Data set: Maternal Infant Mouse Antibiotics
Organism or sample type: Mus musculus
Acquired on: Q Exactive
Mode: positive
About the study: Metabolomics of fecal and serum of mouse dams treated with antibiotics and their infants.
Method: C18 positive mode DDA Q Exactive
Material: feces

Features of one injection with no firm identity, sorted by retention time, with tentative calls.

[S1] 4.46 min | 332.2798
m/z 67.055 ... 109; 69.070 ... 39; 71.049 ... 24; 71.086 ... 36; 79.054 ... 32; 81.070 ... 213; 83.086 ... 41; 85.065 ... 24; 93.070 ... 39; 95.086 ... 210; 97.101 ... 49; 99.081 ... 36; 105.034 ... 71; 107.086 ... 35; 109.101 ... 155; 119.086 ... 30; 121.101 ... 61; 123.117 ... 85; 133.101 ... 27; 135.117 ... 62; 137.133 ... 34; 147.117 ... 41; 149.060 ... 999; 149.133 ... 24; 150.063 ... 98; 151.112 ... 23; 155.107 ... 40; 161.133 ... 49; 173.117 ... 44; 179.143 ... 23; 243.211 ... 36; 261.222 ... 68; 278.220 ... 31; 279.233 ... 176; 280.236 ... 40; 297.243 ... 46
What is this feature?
C18H38NO4+; most likely C18H34O4 as [M+NH4]+. No structure assigned.

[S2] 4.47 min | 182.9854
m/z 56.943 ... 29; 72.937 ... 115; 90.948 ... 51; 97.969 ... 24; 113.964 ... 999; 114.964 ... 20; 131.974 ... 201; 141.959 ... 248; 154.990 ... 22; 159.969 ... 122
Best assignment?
Reads as inorganic or metal-containing ion. Estimated probability 0.80.

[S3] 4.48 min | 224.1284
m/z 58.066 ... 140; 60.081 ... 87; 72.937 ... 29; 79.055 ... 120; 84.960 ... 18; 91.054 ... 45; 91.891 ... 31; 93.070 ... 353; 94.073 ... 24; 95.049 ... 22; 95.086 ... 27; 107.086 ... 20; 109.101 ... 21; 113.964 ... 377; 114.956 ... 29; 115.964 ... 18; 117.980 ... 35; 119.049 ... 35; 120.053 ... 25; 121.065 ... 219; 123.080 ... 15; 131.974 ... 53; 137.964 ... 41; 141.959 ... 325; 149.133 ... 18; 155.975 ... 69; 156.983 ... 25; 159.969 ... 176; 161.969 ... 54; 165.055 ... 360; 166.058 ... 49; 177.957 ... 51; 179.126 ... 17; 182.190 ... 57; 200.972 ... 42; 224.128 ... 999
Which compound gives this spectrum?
The ion is C12H18NO3+. Estimated probability 1.00.
Annotated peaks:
  58.066 = C3H8N+
  60.081 = C3H10N+
  79.055 = C6H7+
  91.054 = C7H7+
  93.070 = C7H9+
  95.049 = C6H7O+
  95.086 = C7H11+
  107.086 = C8H11+
  109.101 = C8H13+
  119.049 = C8H7O+
  121.065 = C8H9O+
  149.133 = C11H17+ loss of CHNO3
  165.055 = C9H9O3+ loss of C3H9N
  224.128 = precursor

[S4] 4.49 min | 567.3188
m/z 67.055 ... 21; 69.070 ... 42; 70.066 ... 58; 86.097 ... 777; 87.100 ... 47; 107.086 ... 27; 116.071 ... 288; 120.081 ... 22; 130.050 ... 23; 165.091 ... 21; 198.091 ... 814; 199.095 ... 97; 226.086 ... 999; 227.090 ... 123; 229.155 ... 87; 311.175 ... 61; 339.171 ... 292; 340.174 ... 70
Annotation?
Fragments with one fitting formula: 116.071 C5H10NO2+, 86.097 C5H12N+, 70.066 C4H8N+. Ranked ion formulas (unconfirmed): C31H43N4O6+ (97% of fragment height). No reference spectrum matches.

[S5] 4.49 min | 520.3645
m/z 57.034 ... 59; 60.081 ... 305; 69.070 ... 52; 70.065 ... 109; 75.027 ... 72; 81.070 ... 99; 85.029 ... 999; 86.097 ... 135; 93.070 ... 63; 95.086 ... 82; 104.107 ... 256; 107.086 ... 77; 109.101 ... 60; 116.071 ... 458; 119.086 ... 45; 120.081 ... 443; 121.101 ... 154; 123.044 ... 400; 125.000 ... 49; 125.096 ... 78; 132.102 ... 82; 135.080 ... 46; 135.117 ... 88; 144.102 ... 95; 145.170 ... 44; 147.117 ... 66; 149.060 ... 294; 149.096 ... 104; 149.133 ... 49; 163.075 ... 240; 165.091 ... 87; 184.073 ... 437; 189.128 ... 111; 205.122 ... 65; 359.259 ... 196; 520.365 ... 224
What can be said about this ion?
Ranked ion formulas (unconfirmed): C30H50NO6+ (100% of fragment height). Under C30H50NO6+: fragments: 359.259 C23H35O3+, 205.122 C13H17O2+, 189.128 C13H17O+, 165.091 C10H13O2+, 163.075 C10H11O2+, 149.133 C11H17+, 149.096 C10H13O+, 149.060 C9H9O2+, 147.117 C11H15+, 144.102 C7H14NO2+, 135.117 C10H15+, 135.080 C9H11O+, 132.102 C6H14NO2+, 125.096 C8H13O+, 123.044 C7H7O2+, 121.101 C9H13+, 120.081 C8H10N+, 119.086 C9H11+, 116.071 C5H10NO2+, 109.101 C8H13+, 107.086 C8H11+, 104.107 C5H14NO+, 95.086 C7H11+, 93.070 C7H9+, 86.097 C5H12N+, 85.029 C4H5O2+, 81.070 C6H9+, 70.065 C4H8N+, 69.070 C5H9+, 60.081 C3H10N+, 57.034 C3H5O+. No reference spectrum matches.

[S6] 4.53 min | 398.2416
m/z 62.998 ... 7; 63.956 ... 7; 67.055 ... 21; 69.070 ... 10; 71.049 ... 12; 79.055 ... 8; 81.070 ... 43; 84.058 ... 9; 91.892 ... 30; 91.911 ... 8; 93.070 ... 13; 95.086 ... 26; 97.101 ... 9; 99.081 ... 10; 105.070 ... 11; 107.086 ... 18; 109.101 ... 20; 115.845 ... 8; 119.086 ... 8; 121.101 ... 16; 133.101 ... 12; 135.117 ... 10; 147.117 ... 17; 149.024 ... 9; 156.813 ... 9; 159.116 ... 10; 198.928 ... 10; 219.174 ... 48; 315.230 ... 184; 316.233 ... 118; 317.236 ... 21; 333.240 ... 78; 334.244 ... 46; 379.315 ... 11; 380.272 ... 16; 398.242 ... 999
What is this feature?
[M+Na]+ of C21H33N3O3; best candidate, uncertain: CC(C)(C)C(=O)Nc1cc(NC(=O)C(C)(C)C)cc(NC(=O)C(C)(C)C)c1. Another ion of the same compound would help confirm this. Estimated probability 0.55.
Annotated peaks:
  67.055 = C5H7+
  69.070 = C5H9+
  71.049 = C4H7O+
  79.055 = C6H7+
  81.070 = C6H9+
  93.070 = C7H9+
  95.086 = C7H11+
  97.101 = C7H13+
  99.081 = C6H11O+
  105.070 = C8H9+
  107.086 = C8H11+
  109.101 = C8H13+
  119.086 = C9H11+
  121.101 = C9H13+
  133.101 = C10H13+
  135.117 = C10H15+
  147.117 = C11H15+
  149.024 = C8H5O3+
  159.116 = C12H15+
  219.174 = C15H23O+
  315.230 = C19H32NaO2+ loss of C2HN3O
  398.242 = precursor

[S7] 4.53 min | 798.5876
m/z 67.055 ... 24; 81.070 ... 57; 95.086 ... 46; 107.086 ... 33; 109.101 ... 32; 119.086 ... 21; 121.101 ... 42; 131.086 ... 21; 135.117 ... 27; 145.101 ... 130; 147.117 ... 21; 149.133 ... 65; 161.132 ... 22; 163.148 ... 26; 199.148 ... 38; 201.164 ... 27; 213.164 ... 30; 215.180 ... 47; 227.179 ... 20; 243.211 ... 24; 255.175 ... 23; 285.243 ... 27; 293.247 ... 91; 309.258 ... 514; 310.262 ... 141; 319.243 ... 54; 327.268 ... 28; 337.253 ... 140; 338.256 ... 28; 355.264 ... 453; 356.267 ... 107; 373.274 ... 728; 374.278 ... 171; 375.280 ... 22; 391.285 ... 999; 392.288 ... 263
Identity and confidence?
[2M+NH4]+ of C24H38O4; probably 12-Ketolithocholic acid, CC(CCC(=O)O)C1CCC2C3CCC4CC(O)CCC4(C)C3CC(=O)C12C or a near isomer. Class: Steroids and steroid derivatives. Another ion of the same compound would help confirm this. Estimated probability 0.74.
Annotated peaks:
  81.070 = C6H9+
  95.086 = C7H11+
  121.101 = C9H13+
  145.101 = C11H13+
  149.133 = C11H17+
  215.180 = C16H23+
  293.247 = C19H33O2+
  309.258 = C23H33+
  319.243 = C24H31+
  337.253 = C24H33O+
  355.264 = C24H35O2+
  373.274 = C24H37O3+
  391.285 = C24H39O4+

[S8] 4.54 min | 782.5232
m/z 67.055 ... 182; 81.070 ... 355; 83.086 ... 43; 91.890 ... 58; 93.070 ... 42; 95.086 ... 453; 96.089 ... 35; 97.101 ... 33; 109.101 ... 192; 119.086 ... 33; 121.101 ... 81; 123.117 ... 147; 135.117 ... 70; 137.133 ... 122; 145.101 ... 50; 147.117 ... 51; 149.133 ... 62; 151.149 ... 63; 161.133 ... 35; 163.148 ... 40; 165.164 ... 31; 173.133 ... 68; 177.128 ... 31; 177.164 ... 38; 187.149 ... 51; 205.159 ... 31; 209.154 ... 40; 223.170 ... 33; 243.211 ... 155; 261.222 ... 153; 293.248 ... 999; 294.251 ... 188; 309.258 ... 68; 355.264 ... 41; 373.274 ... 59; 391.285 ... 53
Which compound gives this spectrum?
Fragments with one fitting formula: 173.133 C13H17+, 151.149 C11H19+, 149.133 C11H17+, 147.117 C11H15+, 137.133 C10H17+, 135.117 C10H15+, 123.117 C9H15+, 121.101 C9H13+, 109.101 C8H13+, 95.086 C7H11+, 81.070 C6H9+, 67.055 C5H7+. Formula: undetermined. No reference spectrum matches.

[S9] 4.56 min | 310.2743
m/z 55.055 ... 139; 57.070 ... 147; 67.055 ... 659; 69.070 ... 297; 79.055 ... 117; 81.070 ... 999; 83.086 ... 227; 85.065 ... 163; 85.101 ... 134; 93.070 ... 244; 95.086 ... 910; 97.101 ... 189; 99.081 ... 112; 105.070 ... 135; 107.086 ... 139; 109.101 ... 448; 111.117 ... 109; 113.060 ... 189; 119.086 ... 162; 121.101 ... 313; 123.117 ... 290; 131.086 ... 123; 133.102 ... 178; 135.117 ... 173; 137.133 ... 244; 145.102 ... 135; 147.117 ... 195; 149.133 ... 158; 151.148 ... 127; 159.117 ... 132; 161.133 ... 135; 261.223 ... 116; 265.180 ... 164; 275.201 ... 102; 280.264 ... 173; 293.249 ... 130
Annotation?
A weak lead: FA 18:3 methyl ester, C19H32O2, [M+NH4]+. Estimated probability 0.56.
Annotated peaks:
  55.055 = C4H7+
  57.070 = C4H9+
  67.055 = C5H7+
  69.070 = C5H9+
  79.055 = C6H7+
  81.070 = C6H9+
  83.086 = C6H11+
  85.065 = C5H9O+
  85.101 = C6H13+
  93.070 = C7H9+
  95.086 = C7H11+
  97.101 = C7H13+
  99.081 = C6H11O+
  105.070 = C8H9+
  107.086 = C8H11+
  109.101 = C8H13+
  111.117 = C8H15+
  113.060 = C6H9O2+
  119.086 = C9H11+
  121.101 = C9H13+
  123.117 = C9H15+
  131.086 = C10H11+
  133.102 = C10H13+
  135.117 = C10H15+
  137.133 = C10H17+
  145.102 = C11H13+
  147.117 = C11H15+
  149.133 = C11H17+
  151.148 = C11H19+
  159.117 = C12H15+
  161.133 = C12H17+
  280.264 = C18H34NO+ loss of CH2O
  293.249 = C19H33O2+ loss of NH3

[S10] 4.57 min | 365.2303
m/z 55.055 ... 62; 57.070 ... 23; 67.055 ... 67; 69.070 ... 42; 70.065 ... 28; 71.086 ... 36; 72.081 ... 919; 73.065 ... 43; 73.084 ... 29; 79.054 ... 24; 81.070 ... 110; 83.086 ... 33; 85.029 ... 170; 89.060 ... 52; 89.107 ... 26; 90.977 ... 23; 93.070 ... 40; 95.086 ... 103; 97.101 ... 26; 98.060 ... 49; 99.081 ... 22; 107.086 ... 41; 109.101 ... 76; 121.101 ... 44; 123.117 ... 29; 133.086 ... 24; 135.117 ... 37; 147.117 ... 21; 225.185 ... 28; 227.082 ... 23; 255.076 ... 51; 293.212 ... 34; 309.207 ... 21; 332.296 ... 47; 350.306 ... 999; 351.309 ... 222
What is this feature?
Tentative composition C19H34NaO5+. Another ion of the same compound would help confirm this. Much of the strong signal is not assigned to this ion.

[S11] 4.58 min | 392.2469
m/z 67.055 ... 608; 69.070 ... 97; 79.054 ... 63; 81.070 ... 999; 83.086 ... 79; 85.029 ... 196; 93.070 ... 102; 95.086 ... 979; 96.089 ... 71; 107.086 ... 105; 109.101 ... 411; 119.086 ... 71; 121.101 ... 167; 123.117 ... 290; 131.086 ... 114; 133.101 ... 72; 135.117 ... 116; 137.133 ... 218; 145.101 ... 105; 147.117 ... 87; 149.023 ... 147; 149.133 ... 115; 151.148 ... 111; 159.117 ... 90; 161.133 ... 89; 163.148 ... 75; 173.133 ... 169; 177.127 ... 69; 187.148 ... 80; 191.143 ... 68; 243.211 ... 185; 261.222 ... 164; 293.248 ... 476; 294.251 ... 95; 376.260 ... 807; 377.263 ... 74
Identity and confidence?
C19H38NO5S+; most likely C19H34O5S as [M+NH4]+. No structure assigned. Estimated probability 0.76.
Annotated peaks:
  67.055 = C5H7+
  69.070 = C5H9+
  79.054 = C6H7+
  81.070 = C6H9+
  83.086 = C6H11+
  85.029 = C4H5O2+
  93.070 = C7H9+
  95.086 = C7H11+
  107.086 = C8H11+
  109.101 = C8H13+
  119.086 = C9H11+
  121.101 = C9H13+
  123.117 = C9H15+
  131.086 = C10H11+
  133.101 = C10H13+
  135.117 = C10H15+
  137.133 = C10H17+
  145.101 = C11H13+
  147.117 = C11H15+
  149.023 = C8H5O3+
  149.133 = C11H17+
  151.148 = C11H19+
  159.117 = C12H15+
  161.133 = C12H17+
  163.148 = C12H19+
  173.133 = C13H17+
  177.127 = C12H17O+
  187.148 = C14H19+
  191.143 = C13H19O+
  243.211 = C18H27+
  261.222 = C18H29O+
  293.248 = C19H33O2+ loss of H5NO3S

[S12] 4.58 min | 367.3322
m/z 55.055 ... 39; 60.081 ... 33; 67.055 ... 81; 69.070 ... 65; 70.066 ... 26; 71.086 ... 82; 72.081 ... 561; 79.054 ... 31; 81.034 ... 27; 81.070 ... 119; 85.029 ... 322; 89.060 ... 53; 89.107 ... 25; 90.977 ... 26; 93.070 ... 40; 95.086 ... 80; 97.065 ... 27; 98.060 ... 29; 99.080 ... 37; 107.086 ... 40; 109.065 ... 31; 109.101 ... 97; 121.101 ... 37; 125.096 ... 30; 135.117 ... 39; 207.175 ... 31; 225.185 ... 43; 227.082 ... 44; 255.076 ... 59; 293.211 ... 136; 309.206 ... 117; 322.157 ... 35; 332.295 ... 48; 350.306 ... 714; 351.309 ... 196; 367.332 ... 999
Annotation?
A weak lead: FA 18:2;O amide of putrescine, C22H42N2O2, [M+H]+. Estimated probability 0.83.
Annotated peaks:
  55.055 = C4H7+
  60.081 = C3H10N+
  67.055 = C5H7+
  69.070 = C5H9+
  71.086 = C5H11+
  72.081 = C4H10N+
  79.054 = C6H7+
  81.070 = C6H9+
  85.029 = C4H5O2+
  93.070 = C7H9+
  95.086 = C7H11+
  98.060 = C5H8NO+
  99.080 = C6H11O+
  107.086 = C8H11+
  109.065 = C7H9O+
  109.101 = C8H13+
  121.101 = C9H13+
  125.096 = C8H13O+
  135.117 = C10H15+
  207.175 = C14H23O+
  225.185 = C14H25O2+
  332.295 = C22H38NO+ loss of H2O + NH3
  350.306 = C22H40NO2+ loss of NH3
  367.332 = precursor

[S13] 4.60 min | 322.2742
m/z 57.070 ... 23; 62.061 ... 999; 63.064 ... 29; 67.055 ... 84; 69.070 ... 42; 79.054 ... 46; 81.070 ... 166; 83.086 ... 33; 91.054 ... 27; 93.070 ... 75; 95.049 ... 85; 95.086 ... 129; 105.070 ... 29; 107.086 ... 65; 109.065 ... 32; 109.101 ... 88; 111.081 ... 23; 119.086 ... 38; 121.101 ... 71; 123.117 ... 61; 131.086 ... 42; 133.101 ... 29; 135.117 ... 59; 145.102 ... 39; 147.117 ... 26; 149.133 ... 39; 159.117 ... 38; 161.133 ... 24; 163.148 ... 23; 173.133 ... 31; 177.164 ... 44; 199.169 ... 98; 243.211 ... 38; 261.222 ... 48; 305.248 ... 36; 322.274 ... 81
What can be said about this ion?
A weak lead: NAE 18:3, C20H35NO2, [M+H]+. Estimated probability 0.96.
Annotated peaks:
  62.061 = C2H8NO+
  67.055 = C5H7+
  69.070 = C5H9+
  79.054 = C6H7+
  81.070 = C6H9+
  93.070 = C7H9+
  95.049 = C6H7O+
  95.086 = C7H11+
  107.086 = C8H11+
  109.101 = C8H13+
  121.101 = C9H13+
  123.117 = C9H15+
  131.086 = C10H11+
  135.117 = C10H15+
  177.164 = C13H21+
  199.169 = C12H23O2+
  261.222 = C18H29O+ loss of C2H7NO
  322.274 = precursor

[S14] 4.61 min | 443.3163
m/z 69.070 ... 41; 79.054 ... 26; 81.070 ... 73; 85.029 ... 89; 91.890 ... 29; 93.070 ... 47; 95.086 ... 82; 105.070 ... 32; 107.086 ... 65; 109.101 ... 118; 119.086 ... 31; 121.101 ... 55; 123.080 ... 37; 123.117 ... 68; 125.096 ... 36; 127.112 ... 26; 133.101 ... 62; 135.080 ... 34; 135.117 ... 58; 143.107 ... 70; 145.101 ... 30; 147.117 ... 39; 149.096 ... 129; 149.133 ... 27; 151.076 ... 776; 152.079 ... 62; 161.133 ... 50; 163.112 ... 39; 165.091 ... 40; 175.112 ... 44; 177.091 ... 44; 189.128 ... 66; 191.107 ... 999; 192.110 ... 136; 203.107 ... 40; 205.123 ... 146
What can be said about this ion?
Tentatively COc1cc(C)c2c(c1)CCC(C)(CCC=C(C)CCC=C(C)CCCC(C)C(=O)O)O2 or a related isomer (C28H42O4, [M+H]+). Class: Prenol lipids. Estimated probability 0.52.
Annotated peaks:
  69.070 = C5H9+
  81.070 = C6H9+
  85.029 = C4H5O2+
  93.070 = C7H9+
  95.086 = C7H11+
  107.086 = C8H11+
  109.101 = C8H13+
  121.101 = C9H13+
  123.117 = C9H15+
  133.101 = C10H13+
  135.117 = C10H15+
  143.107 = C8H15O2+
  149.096 = C10H13O+
  151.076 = C9H11O2+
  161.133 = C12H17+
  175.112 = C12H15O+
  177.091 = C11H13O2+
  189.128 = C13H17O+
  191.107 = C12H15O2+
  203.107 = C13H15O2+
  205.123 = C13H17O2+
Chance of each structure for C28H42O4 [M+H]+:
  CC(=CCCC1(C)CCc2c(C)c(O)cc(C)c2O1)CCC=C(C)CCCC(C)C(=O)O: 14%
  CC(=CCCC1(C)CCc2cc(O)c(C)c(C)c2O1)CCC=C(C)CCCC(C)C(=O)O (in silico): 10%
  COC(=O)C(C)CCCC(C)=CCCC(C)=CCCC1(C)CCc2cc(O)cc(C)c2O1: 8%
  COc1cc(C)c2c(c1)CCC(C)(CCC=C(C)CCC=C(C)CCCC(C)C(=O)O)O2: 7%
  other: 61%

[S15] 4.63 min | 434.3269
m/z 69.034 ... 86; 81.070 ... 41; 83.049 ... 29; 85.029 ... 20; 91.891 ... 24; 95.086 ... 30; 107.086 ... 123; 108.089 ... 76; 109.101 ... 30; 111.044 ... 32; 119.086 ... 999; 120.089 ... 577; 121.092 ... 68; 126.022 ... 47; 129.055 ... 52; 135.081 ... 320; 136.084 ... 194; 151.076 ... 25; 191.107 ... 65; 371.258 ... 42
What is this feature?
Tentative composition C26H44NO4+. This scan alone may not settle the call. Estimated probability 0.76.
Annotated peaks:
  69.034 = C4H5O+
  81.070 = C6H9+
  107.086 = C8H11+
  119.086 = C9H11+
  129.055 = C6H9O3+
  135.081 = C9H11O+
  191.107 = C12H15O2+
  371.258 = C24H35O3+ loss of C2H9NO

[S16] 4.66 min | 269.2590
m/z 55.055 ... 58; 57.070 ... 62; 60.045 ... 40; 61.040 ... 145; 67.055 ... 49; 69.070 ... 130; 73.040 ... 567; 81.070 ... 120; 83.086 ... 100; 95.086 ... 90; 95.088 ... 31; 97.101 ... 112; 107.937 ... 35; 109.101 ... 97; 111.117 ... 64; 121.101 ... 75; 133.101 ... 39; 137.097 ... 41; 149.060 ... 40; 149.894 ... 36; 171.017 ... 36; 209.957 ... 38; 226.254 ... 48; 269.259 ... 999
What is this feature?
C16H33N2O+; most likely C16H32N2O as [M+H]+. No structure assigned. Estimated probability 0.77.
Annotated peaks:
  55.055 = C4H7+
  57.070 = C4H9+
  60.045 = C2H6NO+
  67.055 = C5H7+
  69.070 = C5H9+
  73.040 = C2H5N2O+
  81.070 = C6H9+
  83.086 = C6H11+
  95.086 = C7H11+
  97.101 = C7H13+
  109.101 = C8H13+
  111.117 = C8H15+
  121.101 = C9H13+
  133.101 = C10H13+
  137.097 = C9H13O+
  226.254 = C15H32N+ loss of HNCO
  269.259 = precursor
